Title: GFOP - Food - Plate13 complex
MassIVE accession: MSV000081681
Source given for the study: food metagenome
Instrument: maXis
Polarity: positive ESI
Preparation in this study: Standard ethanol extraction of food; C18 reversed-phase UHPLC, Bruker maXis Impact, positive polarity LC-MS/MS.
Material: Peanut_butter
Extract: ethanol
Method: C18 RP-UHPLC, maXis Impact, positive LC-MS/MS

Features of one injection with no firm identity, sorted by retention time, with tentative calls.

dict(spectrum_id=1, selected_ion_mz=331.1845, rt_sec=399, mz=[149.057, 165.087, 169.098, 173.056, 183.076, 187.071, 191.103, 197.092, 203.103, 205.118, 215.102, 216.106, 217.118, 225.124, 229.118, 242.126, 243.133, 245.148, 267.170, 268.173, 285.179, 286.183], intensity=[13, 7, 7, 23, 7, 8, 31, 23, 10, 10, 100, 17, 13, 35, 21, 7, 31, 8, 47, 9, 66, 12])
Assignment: Ion formula probably C20H27O4+. The call may need more than this one scan. Some main peaks are unassigned, so the spectrum may be mixed.

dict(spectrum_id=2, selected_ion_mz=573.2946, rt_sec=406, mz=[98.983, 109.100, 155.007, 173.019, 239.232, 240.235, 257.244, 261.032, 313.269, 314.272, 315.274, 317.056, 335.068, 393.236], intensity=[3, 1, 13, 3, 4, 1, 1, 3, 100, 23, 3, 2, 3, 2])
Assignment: Probably LPI 16:0, C25H49O12P, as [M+H]+.
Fragment ions: 313.269 = C19H37O3+

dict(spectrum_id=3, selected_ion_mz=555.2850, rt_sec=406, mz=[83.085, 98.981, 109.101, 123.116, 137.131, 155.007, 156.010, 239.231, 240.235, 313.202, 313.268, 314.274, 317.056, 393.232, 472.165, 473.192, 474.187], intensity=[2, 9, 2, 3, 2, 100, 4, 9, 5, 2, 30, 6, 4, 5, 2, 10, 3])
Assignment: Ion formula probably C25H48O11P+. A better scan would help confirm this. Some main peaks are unassigned, so the spectrum may be mixed.

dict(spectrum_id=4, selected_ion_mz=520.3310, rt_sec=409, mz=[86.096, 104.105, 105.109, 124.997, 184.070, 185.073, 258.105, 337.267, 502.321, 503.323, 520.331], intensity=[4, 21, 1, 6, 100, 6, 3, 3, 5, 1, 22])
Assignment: Ion formula C26H51NO7P+; adduct and structure open.

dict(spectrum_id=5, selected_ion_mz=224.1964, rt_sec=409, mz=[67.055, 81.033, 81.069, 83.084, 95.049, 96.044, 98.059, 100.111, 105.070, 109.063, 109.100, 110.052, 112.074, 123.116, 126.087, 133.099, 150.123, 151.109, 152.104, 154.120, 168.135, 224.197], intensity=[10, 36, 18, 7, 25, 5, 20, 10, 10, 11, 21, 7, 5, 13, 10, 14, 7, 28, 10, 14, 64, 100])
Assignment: Losses from the precursor: C4H8 to 168.135. By mass alone: 100.111 C6H14N+.

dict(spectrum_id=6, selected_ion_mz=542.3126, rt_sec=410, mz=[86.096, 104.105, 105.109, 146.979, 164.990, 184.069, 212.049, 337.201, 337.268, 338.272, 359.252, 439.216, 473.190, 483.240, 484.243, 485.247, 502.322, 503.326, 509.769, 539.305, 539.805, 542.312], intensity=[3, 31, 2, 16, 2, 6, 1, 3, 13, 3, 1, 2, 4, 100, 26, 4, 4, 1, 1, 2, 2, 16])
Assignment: Ion formula C26H50NNaO7P+; adduct and structure open.

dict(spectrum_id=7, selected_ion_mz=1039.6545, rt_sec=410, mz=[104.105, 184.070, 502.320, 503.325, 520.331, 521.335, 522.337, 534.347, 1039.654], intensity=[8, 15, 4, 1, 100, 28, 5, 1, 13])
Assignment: Ion formula probably C52H101N2O14P2+. A better scan would help confirm this. Some main peaks are unassigned, so the spectrum may be mixed.

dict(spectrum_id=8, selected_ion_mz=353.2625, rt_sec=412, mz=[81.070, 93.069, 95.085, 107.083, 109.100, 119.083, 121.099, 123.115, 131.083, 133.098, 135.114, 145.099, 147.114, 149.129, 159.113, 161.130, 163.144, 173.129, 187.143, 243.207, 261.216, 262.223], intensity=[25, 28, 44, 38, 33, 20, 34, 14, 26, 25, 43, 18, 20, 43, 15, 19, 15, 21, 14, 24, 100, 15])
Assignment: Ion formula C21H37O4+; adduct and structure open. A better scan would help confirm this. Some main peaks are unassigned, so the spectrum may be mixed.

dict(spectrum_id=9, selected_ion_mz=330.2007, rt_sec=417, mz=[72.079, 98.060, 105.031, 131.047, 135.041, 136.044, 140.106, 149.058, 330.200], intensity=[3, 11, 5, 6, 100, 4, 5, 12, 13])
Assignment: Ion formula C20H28NO3+; adduct and structure open. Some main peaks are unassigned, so the spectrum may be mixed.

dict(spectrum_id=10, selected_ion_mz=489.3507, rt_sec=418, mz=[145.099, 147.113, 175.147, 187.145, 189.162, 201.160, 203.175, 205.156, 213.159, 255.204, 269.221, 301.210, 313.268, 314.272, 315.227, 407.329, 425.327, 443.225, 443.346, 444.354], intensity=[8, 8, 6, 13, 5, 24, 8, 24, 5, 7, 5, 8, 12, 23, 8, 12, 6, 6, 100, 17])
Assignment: Ion C30H49O5+, likely [M+H]+ of C30H48O5; structure open.
Fragment ions: 443.346 = C29H47O3+ | 425.327 = C25H45O5+ | 407.329 = C29H43O+ | 315.227 = C21H31O2+ | 205.156 = C14H21O+ | 189.162 = C14H21+ | 187.145 = C14H19+ | 175.147 = C13H19+ | 145.099 = C11H13+
Ranked candidates for C30H48O5 [M+H]+: 0.33 euscaphic acid, CC1CCC2(C(=O)O)CCC3(C)C(=CCC4C5(C)CC(O)C(O)C(C)(C)C5CCC43C)C2C1(C)O | 0.67 something else

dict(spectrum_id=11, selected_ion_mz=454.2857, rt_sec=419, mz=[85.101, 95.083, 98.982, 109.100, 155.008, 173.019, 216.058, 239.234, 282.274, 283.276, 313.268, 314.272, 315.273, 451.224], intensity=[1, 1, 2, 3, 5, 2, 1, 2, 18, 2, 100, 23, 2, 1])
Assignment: Ion formula C21H45NO7P+; adduct and structure open. A better scan would help confirm this.

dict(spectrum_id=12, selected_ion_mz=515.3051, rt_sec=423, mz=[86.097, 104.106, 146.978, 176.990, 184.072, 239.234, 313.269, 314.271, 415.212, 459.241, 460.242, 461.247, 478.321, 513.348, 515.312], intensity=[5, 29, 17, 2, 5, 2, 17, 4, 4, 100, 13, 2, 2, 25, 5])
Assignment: Losses from the precursor: C4H8 to 459.241. By mass alone: 104.106 C5H14NO+, 86.097 C5H12N+.

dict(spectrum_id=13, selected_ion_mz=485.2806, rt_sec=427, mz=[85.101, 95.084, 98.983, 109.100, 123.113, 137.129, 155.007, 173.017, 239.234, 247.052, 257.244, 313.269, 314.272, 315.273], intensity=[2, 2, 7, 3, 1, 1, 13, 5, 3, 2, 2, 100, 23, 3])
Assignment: Probably LPG 16:0, C22H45O9P, as [M+H]+.
Fragment ions: 313.269 = C19H37O3+ | 98.983 = H4O4P+

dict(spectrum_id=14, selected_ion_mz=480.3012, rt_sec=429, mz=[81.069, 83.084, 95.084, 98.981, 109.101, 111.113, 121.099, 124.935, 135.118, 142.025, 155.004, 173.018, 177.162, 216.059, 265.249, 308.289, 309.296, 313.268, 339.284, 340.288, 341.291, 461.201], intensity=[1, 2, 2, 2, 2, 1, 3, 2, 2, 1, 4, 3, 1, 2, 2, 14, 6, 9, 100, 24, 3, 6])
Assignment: Ion formula C23H47NO7P+; adduct and structure open. A better scan would help confirm this.

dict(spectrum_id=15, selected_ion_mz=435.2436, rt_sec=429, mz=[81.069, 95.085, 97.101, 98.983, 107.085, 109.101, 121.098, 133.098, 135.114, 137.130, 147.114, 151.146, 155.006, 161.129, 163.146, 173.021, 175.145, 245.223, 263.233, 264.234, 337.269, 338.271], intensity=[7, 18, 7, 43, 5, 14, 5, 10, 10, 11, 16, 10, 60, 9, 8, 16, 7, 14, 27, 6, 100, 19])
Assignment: Probably LPA 18:2, C21H39O7P, as [M+H]+. A better scan would help confirm this.
Fragment ions: 337.269 = C21H37O3+ | 245.223 = C18H29+ | 175.145 = C13H19+ | 163.146 = C12H19+ | 151.146 = C11H19+ | 109.101 = C8H13+ | 107.085 = C8H11+ | 98.983 = H4O4P+ | 97.101 = C7H13+ | 95.085 = C7H11+ | 81.069 = C6H9+

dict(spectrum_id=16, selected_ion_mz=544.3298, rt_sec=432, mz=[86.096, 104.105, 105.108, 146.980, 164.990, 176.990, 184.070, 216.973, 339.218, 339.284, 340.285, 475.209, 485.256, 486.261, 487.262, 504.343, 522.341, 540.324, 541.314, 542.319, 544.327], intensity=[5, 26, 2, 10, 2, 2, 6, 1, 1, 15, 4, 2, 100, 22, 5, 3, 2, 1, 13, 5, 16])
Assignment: Ion C26H52NNaO7P+, likely [M+Na]+ of C26H52NO7P; structure open. A better scan would help confirm this.
Fragment ions: 485.256 = C23H43NaO7P+ | 339.284 = C19H40NaO3+ | 146.980 = C2H5NaO4P+ | 104.105 = C5H14NO+ | 86.096 = C5H12N+

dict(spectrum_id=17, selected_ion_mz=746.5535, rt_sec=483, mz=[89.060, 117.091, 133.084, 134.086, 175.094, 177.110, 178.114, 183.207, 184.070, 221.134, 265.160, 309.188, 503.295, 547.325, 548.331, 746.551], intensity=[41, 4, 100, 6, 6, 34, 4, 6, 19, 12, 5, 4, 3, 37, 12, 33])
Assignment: Ion C37H80NO13+, likely [M+NH4]+ of C37H76O13; structure open.
Fragment ions: 746.551 = C37H80NO13+ (precursor) | 547.325 = C24H51O13+ | 265.160 = C19H21O+ | 177.110 = C8H17O4+ | 175.094 = C8H15O4+ | 133.084 = C6H13O3+ | 89.060 = C4H9O2+
Ranked candidates for C37H76O13 [M+NH4]+: 0.09 CCCCCCCCCCCCCOCCOCCOCCOCCOCCOCCOCCOCCOCCOCCOCCOCCO | 0.06 CCCCCCCCCCCC(C)OCCOCCOCCOCCOCCOCCOCCOCCOCCOCCOCCOCCO (in silico) | 0.85 something else

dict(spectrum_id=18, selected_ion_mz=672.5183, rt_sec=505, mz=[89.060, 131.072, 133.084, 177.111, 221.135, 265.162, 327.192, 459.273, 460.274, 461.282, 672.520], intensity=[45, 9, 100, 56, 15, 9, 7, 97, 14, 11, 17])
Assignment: Ion C34H74NO11+, likely [M+NH4]+ of C34H70O11; structure open.
Fragment ions: 672.520 = C34H74NO11+ (precursor) | 460.274 = C19H42NO11+ | 459.273 = C20H43O11+ | 327.192 = C21H27O3+ | 265.162 = C12H25O6+ | 221.135 = C10H21O5+ | 177.111 = C8H17O4+ | 133.084 = C6H13O3+ | 89.060 = C4H9O2+
Ranked candidates for C34H70O11 [M+NH4]+: 0.28 CCCCCCCCCCCCCCOCCOCCOCCOCCOCCOCCOCCOCCOCCOCCO | 0.05 CCCCCCCCCCCCC(C)OCCOCCOCCOCCOCCOCCOCCOCCOCCOCCO (in silico) | 0.67 something else

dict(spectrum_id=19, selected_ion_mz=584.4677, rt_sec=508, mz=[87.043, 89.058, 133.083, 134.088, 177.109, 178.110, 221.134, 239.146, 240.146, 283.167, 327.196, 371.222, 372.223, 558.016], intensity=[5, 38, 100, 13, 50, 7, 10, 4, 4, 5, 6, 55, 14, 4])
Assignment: By mass alone: 89.058 C4H9O2+, 87.043 C4H7O2+.
